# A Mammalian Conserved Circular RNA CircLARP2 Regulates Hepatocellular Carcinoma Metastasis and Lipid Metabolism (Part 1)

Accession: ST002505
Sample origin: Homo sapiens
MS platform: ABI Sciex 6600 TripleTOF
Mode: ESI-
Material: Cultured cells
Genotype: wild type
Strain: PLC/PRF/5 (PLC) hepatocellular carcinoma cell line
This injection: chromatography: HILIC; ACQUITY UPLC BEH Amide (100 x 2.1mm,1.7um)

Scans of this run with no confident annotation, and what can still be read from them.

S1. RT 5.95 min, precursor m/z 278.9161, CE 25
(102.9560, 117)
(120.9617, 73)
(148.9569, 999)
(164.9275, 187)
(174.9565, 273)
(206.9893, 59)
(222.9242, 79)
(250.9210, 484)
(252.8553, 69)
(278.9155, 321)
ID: Likely inorganic or metal-containing ion. Estimated probability 0.80.

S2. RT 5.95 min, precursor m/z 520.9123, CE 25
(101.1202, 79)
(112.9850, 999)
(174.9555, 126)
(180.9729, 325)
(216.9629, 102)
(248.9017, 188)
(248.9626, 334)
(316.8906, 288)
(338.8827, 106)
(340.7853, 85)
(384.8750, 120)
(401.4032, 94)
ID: Likely inorganic or metal-containing ion. Estimated probability 0.80.

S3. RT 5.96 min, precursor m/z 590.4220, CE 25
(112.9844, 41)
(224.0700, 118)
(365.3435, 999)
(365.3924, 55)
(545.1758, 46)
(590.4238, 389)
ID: Tentative composition C31H61NO7P-. This ion alone may not settle the call. Estimated probability 0.57.
Fragment ions: m/z 590.4238 C31H61NO7P- precursor; m/z 365.3435 C24H45O2-; m/z 224.0700 C7H15NO5P-

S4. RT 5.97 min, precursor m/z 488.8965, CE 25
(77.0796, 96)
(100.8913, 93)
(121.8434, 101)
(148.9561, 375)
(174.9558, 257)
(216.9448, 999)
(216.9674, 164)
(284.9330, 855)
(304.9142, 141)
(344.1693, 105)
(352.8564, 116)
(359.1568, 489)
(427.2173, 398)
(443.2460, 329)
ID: Likely inorganic or metal-containing ion. Estimated probability 0.80. The spectrum may be mixed.

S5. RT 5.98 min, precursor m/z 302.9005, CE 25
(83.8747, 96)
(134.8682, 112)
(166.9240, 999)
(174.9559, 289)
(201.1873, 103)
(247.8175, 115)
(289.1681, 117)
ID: Likely inorganic or metal-containing ion. Estimated probability 0.65.

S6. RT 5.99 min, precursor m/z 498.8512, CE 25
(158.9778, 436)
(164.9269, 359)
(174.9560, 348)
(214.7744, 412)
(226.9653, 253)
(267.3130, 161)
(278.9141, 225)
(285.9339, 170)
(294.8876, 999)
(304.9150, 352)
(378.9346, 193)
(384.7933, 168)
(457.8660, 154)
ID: Likely inorganic or metal-containing ion. Estimated probability 0.80.

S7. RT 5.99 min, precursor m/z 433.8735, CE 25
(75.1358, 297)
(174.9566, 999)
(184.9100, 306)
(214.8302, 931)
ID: Likely inorganic or metal-containing ion. A better scan would help confirm this. Estimated probability 0.78.

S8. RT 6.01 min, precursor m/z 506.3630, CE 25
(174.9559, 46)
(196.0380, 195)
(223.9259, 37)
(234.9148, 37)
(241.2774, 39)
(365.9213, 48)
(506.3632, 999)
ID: Tentative composition C26H53NO6P-. A better scan would help confirm this. Estimated probability 0.84.
Fragment ions: m/z 506.3632 C26H53NO6P- precursor; m/z 196.0380 C5H11NO5P-

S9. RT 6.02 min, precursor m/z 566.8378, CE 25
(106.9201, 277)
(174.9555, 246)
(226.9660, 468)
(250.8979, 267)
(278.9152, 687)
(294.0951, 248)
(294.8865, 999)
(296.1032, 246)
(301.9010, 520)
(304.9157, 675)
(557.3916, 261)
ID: Likely inorganic or metal-containing ion. Estimated probability 0.80.

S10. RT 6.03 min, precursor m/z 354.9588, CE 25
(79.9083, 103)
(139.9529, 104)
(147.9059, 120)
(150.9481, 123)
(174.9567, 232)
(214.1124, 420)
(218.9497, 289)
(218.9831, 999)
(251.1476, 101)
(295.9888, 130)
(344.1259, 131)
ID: Likely inorganic or metal-containing ion. Estimated probability 0.80.

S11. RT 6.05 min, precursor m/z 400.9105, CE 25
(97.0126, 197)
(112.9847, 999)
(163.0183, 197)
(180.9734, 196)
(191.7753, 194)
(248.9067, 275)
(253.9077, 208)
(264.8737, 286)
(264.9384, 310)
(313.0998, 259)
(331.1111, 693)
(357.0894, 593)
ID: Likely inorganic or metal-containing ion. Estimated probability 0.80.

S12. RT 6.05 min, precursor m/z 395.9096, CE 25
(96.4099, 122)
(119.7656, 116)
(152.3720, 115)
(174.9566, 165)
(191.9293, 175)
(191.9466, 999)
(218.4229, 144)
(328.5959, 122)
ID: Likely inorganic or metal-containing ion. Estimated probability 0.80.

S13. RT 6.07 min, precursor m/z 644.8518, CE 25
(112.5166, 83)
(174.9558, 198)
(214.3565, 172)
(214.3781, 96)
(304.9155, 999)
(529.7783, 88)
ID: Likely inorganic or metal-containing ion. A better scan would help confirm this. Estimated probability 0.78.

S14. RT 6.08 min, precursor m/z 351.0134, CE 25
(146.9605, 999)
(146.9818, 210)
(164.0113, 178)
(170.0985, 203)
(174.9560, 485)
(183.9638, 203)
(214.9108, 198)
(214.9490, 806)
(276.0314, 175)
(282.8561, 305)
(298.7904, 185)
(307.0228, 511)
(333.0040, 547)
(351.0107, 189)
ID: Losses from the precursor: CO2 to 307.0228.

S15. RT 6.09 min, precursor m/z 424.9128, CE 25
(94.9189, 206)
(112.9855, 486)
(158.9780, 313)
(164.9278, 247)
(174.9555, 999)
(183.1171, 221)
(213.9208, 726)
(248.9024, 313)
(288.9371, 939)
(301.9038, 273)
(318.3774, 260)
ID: Likely inorganic or metal-containing ion. Estimated probability 0.80.

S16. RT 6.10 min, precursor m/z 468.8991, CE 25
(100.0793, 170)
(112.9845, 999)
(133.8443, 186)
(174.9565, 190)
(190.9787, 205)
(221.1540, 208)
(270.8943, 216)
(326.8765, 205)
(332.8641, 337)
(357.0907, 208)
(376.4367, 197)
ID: Likely inorganic or metal-containing ion. Estimated probability 0.65.

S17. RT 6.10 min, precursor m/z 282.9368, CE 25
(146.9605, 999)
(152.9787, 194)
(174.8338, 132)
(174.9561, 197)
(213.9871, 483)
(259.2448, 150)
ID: Likely inorganic or metal-containing ion. Estimated probability 0.80.

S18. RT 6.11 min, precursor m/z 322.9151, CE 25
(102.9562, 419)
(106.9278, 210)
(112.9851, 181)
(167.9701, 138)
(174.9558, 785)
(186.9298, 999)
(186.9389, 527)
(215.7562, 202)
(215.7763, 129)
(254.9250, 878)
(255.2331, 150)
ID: Likely inorganic or metal-containing ion. Estimated probability 0.80. The spectrum may be mixed.

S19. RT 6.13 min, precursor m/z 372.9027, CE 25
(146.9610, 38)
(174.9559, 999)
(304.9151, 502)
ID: Likely inorganic or metal-containing ion. Estimated probability 0.80.
